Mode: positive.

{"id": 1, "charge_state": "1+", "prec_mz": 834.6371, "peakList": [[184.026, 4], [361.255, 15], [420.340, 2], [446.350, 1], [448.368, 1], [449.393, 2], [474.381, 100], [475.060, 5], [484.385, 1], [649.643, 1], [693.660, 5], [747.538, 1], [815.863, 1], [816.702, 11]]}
Composition C49H89NO7P+; not identified further. Class: Glycerophospholipids. This scan alone may not settle the call. Confidence 0.91. tR 3385 s.

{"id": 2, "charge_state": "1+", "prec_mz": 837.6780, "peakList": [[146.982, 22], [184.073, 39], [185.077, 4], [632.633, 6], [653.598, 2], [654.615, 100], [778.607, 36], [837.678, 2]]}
Probably SM 42:1;O2, C47H95N2O6P, as [M+Na]+. Confidence 0.81. tR 3291 s.
Peak assignments: 146.982: C2H5NaO4P+; 778.607: C44H86NNaO6P+; 837.678: C47H95N2NaO6P+ (precursor)

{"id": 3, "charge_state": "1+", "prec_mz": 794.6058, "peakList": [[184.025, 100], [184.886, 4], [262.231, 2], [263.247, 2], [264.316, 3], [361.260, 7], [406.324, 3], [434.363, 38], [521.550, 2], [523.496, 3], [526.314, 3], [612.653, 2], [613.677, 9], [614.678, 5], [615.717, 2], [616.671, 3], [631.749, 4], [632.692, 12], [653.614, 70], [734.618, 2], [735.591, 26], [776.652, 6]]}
Best ion formula, uncertain: C46H85NO7P+. This scan alone may not settle the call. Confidence 0.69. tR 3328 s.
Peak assignments: 434.363: C27H48NO3+; 735.591: C44H82NO5P+•

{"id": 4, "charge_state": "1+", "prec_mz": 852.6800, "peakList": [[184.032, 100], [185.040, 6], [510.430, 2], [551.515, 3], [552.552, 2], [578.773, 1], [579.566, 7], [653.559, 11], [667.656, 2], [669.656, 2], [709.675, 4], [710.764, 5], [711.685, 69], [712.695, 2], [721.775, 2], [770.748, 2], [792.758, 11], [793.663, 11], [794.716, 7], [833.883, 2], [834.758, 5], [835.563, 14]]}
Best ion formula, uncertain: C50H95NO7P+. This scan alone may not settle the call. tR 3338 s.

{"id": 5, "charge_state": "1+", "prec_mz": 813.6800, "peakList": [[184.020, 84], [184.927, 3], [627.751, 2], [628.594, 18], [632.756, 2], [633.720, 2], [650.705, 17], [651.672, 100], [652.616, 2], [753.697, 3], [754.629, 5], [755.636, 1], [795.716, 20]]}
Tentatively the lipid SM 42:2;O2 (C47H93N2O6P, [M+H]+). This scan alone may not settle the call. Confidence 0.60. tR 3333 s.
Peak assignments: 628.594: C46H76+•; 651.672: C42H87N2O2+

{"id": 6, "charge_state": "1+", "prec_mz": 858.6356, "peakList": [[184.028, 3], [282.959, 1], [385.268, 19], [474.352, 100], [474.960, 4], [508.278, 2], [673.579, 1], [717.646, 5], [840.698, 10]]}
Composition C51H89NO7P+; not identified further. This scan alone may not settle the call. tR 3349 s.

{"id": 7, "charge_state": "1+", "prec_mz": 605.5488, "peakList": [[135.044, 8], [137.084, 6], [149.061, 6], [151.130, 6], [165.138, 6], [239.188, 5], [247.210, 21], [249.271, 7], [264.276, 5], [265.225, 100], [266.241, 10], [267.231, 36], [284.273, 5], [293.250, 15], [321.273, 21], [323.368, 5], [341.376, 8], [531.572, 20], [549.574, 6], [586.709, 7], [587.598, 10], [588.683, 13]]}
Best ion formula, uncertain: C39H73O4+. This scan alone may not settle the call. tR 3386 s.

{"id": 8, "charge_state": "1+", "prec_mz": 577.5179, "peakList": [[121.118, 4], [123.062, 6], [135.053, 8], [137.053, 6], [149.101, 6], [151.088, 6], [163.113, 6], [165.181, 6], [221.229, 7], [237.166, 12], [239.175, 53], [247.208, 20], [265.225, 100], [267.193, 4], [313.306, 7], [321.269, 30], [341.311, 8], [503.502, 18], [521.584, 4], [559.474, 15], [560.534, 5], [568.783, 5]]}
Composition C37H69O4+; not identified further. This scan alone may not settle the call. Much of the strong signal is not assigned to this ion. tR 3348 s.

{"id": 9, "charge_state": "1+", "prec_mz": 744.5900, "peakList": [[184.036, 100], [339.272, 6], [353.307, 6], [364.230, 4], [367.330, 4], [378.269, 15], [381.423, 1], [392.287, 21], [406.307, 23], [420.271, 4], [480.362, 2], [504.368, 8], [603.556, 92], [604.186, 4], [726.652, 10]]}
Best ion formula, uncertain: C42H83NO7P+. This scan alone may not settle the call. Confidence 0.70. tR 3302 s.
Peak assignments: 184.036: C4H11NO5P+; 406.307: C21H45NO4P+

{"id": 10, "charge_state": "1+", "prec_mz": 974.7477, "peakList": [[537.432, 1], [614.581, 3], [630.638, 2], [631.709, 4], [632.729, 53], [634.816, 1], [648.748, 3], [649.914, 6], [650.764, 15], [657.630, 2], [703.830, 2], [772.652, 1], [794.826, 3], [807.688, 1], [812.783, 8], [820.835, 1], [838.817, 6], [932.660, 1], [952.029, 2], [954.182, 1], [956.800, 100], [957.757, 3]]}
Best ion formula, uncertain: C54H104NO13+. This scan alone may not settle the call. Much of the strong signal is not assigned to this ion. tR 3392 s.

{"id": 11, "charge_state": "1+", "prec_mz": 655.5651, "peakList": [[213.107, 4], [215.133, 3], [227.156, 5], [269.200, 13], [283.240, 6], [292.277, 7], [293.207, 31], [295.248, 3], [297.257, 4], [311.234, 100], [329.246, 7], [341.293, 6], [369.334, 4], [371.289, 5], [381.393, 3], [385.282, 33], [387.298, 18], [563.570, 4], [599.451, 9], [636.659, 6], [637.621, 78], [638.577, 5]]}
Composition C43H75O4+; not identified further. This scan alone may not settle the call. Much of the strong signal is not assigned to this ion. tR 3380 s.

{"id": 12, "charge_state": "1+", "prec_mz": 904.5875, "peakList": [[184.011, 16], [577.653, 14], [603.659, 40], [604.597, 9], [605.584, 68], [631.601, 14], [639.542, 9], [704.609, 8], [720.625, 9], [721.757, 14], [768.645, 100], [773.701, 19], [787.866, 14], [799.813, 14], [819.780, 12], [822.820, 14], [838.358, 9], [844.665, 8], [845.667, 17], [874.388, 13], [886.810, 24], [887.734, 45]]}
Best ion formula, uncertain: C47H87NO13P+. Much of the strong signal is not assigned to this ion. tR 3306 s.

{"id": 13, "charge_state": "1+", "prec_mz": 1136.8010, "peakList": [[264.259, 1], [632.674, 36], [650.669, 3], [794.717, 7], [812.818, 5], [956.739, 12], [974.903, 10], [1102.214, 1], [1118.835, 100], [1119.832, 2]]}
Best ion formula, uncertain: C60H114NO18+. This scan alone may not settle the call. Much of the strong signal is not assigned to this ion. tR 3335 s.

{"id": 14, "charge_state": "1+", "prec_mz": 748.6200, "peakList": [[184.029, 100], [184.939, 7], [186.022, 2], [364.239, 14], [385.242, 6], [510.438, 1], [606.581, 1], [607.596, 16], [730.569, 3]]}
Best ion formula, uncertain: C42H87NO7P+. This scan alone may not settle the call. tR 3361 s.

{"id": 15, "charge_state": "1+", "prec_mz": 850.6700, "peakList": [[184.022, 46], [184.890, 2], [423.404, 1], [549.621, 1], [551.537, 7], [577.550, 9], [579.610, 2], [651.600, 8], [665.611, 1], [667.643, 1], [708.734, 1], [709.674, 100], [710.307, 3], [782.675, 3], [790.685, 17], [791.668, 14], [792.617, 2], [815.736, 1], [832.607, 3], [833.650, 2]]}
Best ion formula, uncertain: C50H93NO7P+. tR 3356 s.
Peak assignments: 551.537: C36H71O3+; 791.668: C49H92O5P+

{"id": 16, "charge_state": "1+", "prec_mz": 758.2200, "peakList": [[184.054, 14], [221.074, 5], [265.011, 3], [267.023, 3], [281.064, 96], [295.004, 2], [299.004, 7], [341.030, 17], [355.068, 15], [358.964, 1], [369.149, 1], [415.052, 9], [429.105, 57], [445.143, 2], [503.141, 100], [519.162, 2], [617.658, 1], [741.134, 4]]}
Likely siloxane background ion. This scan alone may not settle the call. Confidence 0.93. tR 3314 s.

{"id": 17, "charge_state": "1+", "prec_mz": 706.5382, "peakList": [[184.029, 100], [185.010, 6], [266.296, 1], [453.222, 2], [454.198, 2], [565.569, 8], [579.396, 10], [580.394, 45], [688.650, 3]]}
Tentatively the lipid PC 30:0 (C38H76NO8P, [M+H]+). This scan alone may not settle the call. Confidence 0.59. tR 3351 s.
Peak assignments: 184.029: C8H9O3P+•; 580.394: C29H59NO8P+

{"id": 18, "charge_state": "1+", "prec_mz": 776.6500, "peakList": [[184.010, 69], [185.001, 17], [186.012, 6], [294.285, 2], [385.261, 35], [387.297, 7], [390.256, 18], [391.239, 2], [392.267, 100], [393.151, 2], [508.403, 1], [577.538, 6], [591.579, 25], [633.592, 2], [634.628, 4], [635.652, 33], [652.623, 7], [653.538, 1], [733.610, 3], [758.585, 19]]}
Best ion formula, uncertain: C44H91NO7P+. This scan alone may not settle the call. tR 3337 s.

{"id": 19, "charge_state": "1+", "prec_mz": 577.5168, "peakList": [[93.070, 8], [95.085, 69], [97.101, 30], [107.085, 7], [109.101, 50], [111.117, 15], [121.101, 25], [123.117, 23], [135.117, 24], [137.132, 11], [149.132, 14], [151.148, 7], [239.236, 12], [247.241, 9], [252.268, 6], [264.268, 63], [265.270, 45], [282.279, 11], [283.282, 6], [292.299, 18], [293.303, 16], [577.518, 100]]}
Best ion formula, uncertain: C37H69O4+. tR 3281 s.
Peak assignments: 93.070: C7H9+; 95.085: C7H11+; 97.101: C7H13+; 107.085: C8H11+; 109.101: C8H13+; 111.117: C8H15+; 121.101: C9H13+; 123.117: C9H15+; 135.117: C10H15+; 137.132: C10H17+; 149.132: C11H17+; 151.148: C11H19+; 239.236: C16H31O+; 247.241: C18H31+; 577.518: C37H69O4+ (precursor)

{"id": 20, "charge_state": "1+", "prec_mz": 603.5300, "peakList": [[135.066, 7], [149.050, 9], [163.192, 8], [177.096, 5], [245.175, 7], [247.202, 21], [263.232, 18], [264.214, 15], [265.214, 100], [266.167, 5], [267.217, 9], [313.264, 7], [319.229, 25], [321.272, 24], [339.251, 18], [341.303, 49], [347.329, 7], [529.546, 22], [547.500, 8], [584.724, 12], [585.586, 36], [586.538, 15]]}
Composition C39H71O4+; not identified further. This scan alone may not settle the call. tR 3293 s.

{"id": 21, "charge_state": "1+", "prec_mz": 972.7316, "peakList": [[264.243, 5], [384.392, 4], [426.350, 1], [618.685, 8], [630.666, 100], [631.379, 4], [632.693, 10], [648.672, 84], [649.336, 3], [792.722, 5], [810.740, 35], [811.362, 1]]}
Composition C54H102NO13+; not identified further. This scan alone may not settle the call. tR 3331 s.

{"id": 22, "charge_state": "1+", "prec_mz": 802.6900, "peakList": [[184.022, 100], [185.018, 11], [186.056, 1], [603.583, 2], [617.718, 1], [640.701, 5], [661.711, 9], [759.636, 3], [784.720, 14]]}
Best ion formula, uncertain: C50H92NO6+. This scan alone may not settle the call. Much of the strong signal is not assigned to this ion. tR 3370 s.

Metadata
Organism or sample type: Homo sapiens
Acquired on: LTQ Orbitrap Velos
Study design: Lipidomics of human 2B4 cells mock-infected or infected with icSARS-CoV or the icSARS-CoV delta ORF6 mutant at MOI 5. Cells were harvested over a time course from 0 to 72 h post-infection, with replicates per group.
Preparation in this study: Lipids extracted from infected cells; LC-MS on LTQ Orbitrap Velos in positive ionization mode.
This injection: material: cells; strain: 2B4; time: 48 h post-infection; dose: MOI 5; treatment: icSARS-CoV delta ORF6 mutant infection; method: lipidomics, positive ionization, LTQ Orbitrap Velos
Dataset: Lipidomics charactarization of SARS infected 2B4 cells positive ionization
Tags: proteomics
